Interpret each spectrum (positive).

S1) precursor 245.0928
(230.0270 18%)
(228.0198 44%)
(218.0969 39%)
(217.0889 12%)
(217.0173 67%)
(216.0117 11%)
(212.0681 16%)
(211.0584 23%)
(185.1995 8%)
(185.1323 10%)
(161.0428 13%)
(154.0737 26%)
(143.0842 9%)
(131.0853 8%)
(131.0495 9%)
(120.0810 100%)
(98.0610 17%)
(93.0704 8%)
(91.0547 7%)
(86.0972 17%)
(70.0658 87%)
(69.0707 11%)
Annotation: Small ions: 131.0853 C10H11+, 120.0810 C8H10N+, 93.0704 C7H9+, 91.0547 C7H7+, 70.0658 C4H8N+. No confident formula. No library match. Retention 10.5 min.

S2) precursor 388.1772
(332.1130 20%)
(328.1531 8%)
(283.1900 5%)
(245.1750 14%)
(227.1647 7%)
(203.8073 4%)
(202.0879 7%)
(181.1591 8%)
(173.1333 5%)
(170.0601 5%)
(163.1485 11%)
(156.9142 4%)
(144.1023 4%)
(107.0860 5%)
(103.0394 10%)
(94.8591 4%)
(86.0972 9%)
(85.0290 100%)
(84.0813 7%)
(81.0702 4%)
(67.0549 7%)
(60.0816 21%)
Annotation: Small ions: 173.1333 C13H17+, 163.1485 C12H19+, 107.0860 C8H11+, 103.0394 C4H7O3+, 86.0972 C5H12N+, 85.0290 C4H5O2+, 84.0813 C5H10N+, 67.0549 C5H7+, 60.0816 C3H10N+. No confident formula. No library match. Retention 10.3 min.

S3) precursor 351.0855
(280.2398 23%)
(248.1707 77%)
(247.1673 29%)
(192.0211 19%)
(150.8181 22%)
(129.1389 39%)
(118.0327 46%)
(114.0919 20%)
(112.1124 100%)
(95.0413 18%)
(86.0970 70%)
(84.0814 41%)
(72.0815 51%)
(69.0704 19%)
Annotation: Small ions: 129.1389 C7H17N2+, 114.0919 C6H12NO+, 112.1124 C7H14N+, 86.0970 C5H12N+, 84.0814 C5H10N+, 72.0815 C4H10N+, 69.0704 C5H9+. No confident formula. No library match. Retention 10.3 min.

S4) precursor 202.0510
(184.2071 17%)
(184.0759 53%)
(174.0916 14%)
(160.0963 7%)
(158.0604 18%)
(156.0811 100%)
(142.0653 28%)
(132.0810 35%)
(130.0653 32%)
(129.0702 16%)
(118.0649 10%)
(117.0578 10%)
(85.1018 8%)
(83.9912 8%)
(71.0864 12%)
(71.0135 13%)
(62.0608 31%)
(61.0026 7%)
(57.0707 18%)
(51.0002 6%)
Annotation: Small ions: 142.0653 C10H8N+, 130.0653 C9H8N+, 62.0608 C2H8NO+. No confident formula. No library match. Retention 11.1 min.

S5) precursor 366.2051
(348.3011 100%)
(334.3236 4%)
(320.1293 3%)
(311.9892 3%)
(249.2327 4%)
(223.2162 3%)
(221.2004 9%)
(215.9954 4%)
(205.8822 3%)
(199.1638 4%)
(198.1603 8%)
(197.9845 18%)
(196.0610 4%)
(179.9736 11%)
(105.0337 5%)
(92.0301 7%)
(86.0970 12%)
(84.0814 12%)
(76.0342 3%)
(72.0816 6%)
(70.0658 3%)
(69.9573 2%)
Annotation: Small ions: 86.0970 C5H12N+, 84.0814 C5H10N+. No confident formula. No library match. Retention 10.9 min.

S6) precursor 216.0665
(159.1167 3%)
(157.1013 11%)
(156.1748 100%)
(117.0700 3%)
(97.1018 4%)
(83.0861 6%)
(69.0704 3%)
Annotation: No confident formula. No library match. Retention 10.8 min.

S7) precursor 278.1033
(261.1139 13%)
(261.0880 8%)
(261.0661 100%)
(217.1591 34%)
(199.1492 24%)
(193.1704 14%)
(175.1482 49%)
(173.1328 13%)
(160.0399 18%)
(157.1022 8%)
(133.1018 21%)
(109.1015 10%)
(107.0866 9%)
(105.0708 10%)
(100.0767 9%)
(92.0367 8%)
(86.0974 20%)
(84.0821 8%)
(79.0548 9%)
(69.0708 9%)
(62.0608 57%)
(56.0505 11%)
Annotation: Small ions: 133.1018 C10H13+, 109.1015 C8H13+, 105.0708 C8H9+, 79.0548 C6H7+, 62.0608 C2H8NO+. No confident formula. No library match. Retention 10.5 min.

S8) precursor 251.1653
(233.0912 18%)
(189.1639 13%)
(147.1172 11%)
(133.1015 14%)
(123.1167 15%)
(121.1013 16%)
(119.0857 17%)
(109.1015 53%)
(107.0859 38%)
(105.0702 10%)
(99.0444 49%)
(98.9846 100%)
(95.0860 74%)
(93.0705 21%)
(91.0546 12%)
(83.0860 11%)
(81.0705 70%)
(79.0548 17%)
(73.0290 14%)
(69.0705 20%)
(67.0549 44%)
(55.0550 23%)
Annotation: Small ions: 147.1172 C11H15+, 133.1015 C10H13+, 123.1167 C9H15+, 121.1013 C9H13+, 119.0857 C9H11+, 109.1015 C8H13+, 107.0859 C8H11+, 105.0702 C8H9+, 99.0444 C5H7O2+, 95.0860 C7H11+, 93.0705 C7H9+, 91.0546 C7H7+, 83.0860 C6H11+, 81.0705 C6H9+, 79.0548 C6H7+, 73.0290 C3H5O2+, 69.0705 C5H9+, 67.0549 C5H7+. No confident formula. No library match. Retention 10.6 min.

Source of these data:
Sample origin: Caenorhabditis elegans
MS platform: Q Exactive HF
Genotype: wild type (N2)
Material: spent medium (exo-metabolome)
Method: MS2 acquisition: prm
Dataset: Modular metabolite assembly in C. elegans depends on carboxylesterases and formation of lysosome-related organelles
